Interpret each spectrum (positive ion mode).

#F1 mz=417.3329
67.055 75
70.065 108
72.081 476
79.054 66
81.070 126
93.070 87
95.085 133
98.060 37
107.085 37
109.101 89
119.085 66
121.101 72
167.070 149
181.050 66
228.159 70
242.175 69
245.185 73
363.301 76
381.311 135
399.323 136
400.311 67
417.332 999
Mass differences fit H2O to 399.323, 2 H2O to 381.311, 3 H2O to 363.301. Likely formula C22H44N2O5 ([M+H]+, ion C22H45N2O5+). tR 3.2 min.

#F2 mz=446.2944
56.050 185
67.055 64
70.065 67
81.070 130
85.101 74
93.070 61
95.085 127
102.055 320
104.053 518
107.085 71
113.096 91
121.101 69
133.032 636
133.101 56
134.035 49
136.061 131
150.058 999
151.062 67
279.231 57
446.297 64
Likely formula C23H43NO5S ([M+H]+, ion C23H44NO5S+). Likely class: Carboxylic acids and derivatives. This scan alone may not settle the call. tR 3.3 min.

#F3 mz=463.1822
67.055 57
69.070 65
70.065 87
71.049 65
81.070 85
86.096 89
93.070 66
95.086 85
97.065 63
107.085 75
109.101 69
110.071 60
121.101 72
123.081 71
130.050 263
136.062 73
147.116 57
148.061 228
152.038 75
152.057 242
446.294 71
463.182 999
[M+Na]+ of C24H28N2O6; best candidate, uncertain: Diferuloyl putrescine, COc1cc(C=CC(=O)NCCCCNC(=O)C=Cc2ccc(O)c(OC)c2)ccc1O. This scan alone may not settle the call. tR 3.3 min.
Ranked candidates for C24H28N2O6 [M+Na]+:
  Diferuloyl putrescine, COc1cc(C=CC(=O)NCCCCNC(=O)C=Cc2ccc(O)c(OC)c2)ccc1O (0.53)
  COc1ccc(C=CC(=O)NCCCCNC(=O)C=Cc2ccc(OC)c(O)c2)cc1O (0.03)
  other (0.44)

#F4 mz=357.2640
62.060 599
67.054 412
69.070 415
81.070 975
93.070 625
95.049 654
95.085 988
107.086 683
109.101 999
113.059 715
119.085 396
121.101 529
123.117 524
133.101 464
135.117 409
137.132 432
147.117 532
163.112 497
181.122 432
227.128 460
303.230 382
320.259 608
Best ion formula, uncertain: C20H37O5+. tR 3.3 min.

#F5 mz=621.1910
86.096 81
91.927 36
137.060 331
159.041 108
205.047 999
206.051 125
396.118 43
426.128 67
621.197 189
Best ion formula, uncertain: C31H34NaO12+. This scan alone may not settle the call. tR 3.3 min.

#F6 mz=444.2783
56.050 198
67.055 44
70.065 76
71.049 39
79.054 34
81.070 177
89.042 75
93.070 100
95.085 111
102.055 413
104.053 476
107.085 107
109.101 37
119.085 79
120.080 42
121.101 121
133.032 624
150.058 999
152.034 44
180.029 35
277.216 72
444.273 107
Low-mass fragments fit 121.101 C9H13+, 119.085 C9H11+, 107.085 C8H11+, 102.055 C4H8NO2+, 95.085 C7H11+, 93.070 C7H9+, 81.070 C6H9+, 56.050 C3H6N+. Tentative formulas, best first: C23H42NO5S+ (score 0.44, explains 100%). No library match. tR 3.3 min.

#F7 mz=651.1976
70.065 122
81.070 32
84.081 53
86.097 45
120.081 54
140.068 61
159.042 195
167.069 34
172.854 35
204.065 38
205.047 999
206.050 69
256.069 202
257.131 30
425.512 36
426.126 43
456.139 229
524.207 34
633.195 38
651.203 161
Low-mass fragments fit 120.081 C8H10N+, 84.081 C5H10N+, 70.065 C4H8N+. Formula: undetermined. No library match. tR 3.3 min.

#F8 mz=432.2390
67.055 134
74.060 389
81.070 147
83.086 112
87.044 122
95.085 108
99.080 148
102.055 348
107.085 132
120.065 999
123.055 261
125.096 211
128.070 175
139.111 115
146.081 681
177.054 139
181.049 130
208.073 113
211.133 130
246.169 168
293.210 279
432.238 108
Best ion formula, uncertain: C24H34NO6+. tR 3.3 min.

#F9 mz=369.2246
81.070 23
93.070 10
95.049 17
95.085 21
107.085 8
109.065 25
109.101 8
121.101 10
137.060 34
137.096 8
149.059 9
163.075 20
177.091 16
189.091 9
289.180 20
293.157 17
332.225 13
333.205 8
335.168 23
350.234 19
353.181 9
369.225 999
Mass differences fit 2 H2O to 333.205. Low-mass fragments fit 121.101 C9H13+, 109.101 C8H13+, 107.085 C8H11+, 95.085 C7H11+, 93.070 C7H9+, 81.070 C6H9+. Formula: undetermined. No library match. tR 3.3 min.

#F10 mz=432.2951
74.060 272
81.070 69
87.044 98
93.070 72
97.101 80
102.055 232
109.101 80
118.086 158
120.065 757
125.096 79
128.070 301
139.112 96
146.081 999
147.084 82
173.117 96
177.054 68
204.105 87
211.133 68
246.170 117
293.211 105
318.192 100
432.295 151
Best ion formula, uncertain: C22H42NO7+. This scan alone may not settle the call. tR 3.3 min.

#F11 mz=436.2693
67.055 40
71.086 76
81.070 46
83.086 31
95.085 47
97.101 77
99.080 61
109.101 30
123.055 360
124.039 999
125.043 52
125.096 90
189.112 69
Best ion formula, uncertain: C24H38NO6+. The call may need more than this one scan. tR 3.4 min.

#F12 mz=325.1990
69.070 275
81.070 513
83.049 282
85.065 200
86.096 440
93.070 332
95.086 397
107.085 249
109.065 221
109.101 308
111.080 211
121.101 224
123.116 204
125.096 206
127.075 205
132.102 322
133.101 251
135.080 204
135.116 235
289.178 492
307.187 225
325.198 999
Mass differences fit H2O to 307.187, 2 H2O to 289.178. Low-mass fragments fit 133.101 C10H13+, 109.101 C8H13+, 107.085 C8H11+, 95.086 C7H11+, 93.070 C7H9+, 86.096 C5H12N+, 81.070 C6H9+, 69.070 C5H9+. Formula: undetermined. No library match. tR 3.4 min.

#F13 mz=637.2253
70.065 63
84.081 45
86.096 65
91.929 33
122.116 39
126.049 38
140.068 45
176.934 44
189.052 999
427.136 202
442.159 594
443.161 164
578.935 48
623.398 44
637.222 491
Best ion formula, uncertain: C32H38NaO12+. This scan alone may not settle the call. tR 3.4 min.
Ranked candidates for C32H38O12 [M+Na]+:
  buddlenol C, COc1cc(C(O)C(CO)Oc2c(OC)cc(C3OCC4C(c5cc(OC)c(O)c(OC)c5)OCC34)cc2OC)ccc1O (0.21)
  other (0.79)

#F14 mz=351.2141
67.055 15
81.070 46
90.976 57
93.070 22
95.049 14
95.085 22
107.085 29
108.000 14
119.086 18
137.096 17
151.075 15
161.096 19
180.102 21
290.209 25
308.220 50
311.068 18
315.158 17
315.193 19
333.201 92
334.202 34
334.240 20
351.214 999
Mass differences fit 2 H2O to 315.193. Low-mass fragments fit 119.086 C9H11+, 107.085 C8H11+, 95.085 C7H11+, 93.070 C7H9+, 81.070 C6H9+, 67.055 C5H7+. Formula: undetermined. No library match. tR 3.4 min.

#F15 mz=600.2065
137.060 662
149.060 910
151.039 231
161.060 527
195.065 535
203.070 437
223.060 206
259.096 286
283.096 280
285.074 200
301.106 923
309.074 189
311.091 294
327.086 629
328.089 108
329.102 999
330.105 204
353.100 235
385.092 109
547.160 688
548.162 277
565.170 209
Mass differences fit H2O + NH3 to 565.170. Likely formula C30H30O12 ([M+NH4]+, ion C30H34NO12+). tR 3.4 min.

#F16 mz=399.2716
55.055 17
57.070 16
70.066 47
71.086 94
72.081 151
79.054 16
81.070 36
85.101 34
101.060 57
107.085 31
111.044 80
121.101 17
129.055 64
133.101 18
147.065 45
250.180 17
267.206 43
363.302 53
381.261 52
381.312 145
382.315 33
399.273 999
Mass differences fit H2O to 381.261. Low-mass fragments fit 133.101 C10H13+, 121.101 C9H13+, 107.085 C8H11+, 85.101 C6H13+, 81.070 C6H9+, 72.081 C4H10N+, 71.086 C5H11+, 70.066 C4H8N+. Formula: undetermined. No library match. tR 3.4 min.

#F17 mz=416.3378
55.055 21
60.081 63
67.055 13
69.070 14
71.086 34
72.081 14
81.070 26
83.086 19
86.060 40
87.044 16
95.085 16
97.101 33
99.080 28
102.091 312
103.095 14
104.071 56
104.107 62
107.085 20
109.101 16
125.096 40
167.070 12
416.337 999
Best ion formula, uncertain: C23H46NO5+. tR 3.4 min.

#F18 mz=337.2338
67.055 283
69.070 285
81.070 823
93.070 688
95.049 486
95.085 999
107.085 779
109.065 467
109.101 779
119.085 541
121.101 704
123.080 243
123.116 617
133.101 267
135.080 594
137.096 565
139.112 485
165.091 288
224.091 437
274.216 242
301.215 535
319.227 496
Low-mass fragments fit 123.116 C9H15+, 121.101 C9H13+, 119.085 C9H11+, 109.101 C8H13+, 107.085 C8H11+, 95.085 C7H11+, 93.070 C7H9+, 81.070 C6H9+. Formula: undetermined. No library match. tR 3.4 min.

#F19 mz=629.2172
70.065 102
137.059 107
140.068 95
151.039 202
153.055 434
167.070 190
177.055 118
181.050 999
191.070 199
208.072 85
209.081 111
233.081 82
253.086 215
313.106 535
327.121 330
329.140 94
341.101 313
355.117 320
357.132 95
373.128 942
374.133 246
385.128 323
Low-mass fragments fit 70.065 C4H8N+. Tentative formulas, best first: C27H37N2O15+ (score 0.15, explains 97%). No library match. tR 3.4 min.

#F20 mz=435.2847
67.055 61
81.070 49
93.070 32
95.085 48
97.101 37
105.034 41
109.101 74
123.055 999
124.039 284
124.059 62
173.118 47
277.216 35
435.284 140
Best ion formula, uncertain: C24H39N2O5+. This scan alone may not settle the call. tR 3.4 min.

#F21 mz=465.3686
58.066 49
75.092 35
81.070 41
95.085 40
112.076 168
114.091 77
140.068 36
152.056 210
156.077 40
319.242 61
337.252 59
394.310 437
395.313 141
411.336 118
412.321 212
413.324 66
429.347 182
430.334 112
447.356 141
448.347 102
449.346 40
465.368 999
Mass differences fit H2O to 447.356, H2O + NH3 to 430.334, 2 H2O to 429.347, 3 H2O to 411.336. Likely 1,3-diaminopropane-CA, CC(CCC(=O)NCCCN)C1CCC2C3C(O)CC4CC(O)CCC4(C)C3CC(O)C12C or a close isomer (C27H48N2O4, [M+H]+). Likely class: Steroids and steroid derivatives. tR 3.4 min.
Ranked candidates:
  1,3-diaminopropane-CA, CC(CCC(=O)NCCCN)C1CCC2C3C(O)CC4CC(O)CCC4(C)C3CC(O)C12C as [M+H]+ (0.11)
  CC(CCC(=O)NCCCN)C1CCC2C3C(O)C(O)C4CC(O)CCC4(C)C3CCC12C as [M+H]+ (in silico) (0.07)
  CC(CCC(=O)NC1CC1)C1CCC2C3C(O)CC4CC(O)CCC4(C)C3CC(O)C12C as [M+NH4]+ (0.05)
  other (0.77)

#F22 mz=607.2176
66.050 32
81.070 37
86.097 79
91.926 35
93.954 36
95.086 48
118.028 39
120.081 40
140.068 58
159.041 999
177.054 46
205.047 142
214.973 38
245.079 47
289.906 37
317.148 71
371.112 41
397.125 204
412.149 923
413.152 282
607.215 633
Best ion formula, uncertain: C31H36NaO11+. This scan alone may not settle the call. tR 3.4 min.
Ranked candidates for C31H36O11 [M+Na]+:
  COc1cc(C(O)C(CO)Oc2c(OC)cc(C3OC(c4ccc(O)c(OC)c4)C4COCC34)cc2OC)ccc1O (0.08)
  Hedyotol C, COc1cc(C(O)C(CO)Oc2c(OC)cc(C3OCC4C(c5ccc(O)c(OC)c5)OCC34)cc2OC)ccc1O (0.07)
  Ficusesquilignan A, COc1cc(C(O)C(CO)Oc2ccc(C3OCC4C(c5cc(OC)c(O)c(OC)c5)OCC34)cc2OC)ccc1O (0.06)
  COc1cc(C(O)C(OC)Oc2c(OC)cc(C3OCC4C(c5ccc(O)c(OC)c5)OCC34)cc2OC)ccc1O (0.04)
  COc1ccc(C2OCC3C(c4cc(OC)c(OC(CO)C(O)c5ccc(O)c(OC)c5)c(OC)c4)OCC23)cc1O (0.03)
  other (0.72)

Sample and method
Organism: Mus musculus
Acquired on: Q Exactive
Sample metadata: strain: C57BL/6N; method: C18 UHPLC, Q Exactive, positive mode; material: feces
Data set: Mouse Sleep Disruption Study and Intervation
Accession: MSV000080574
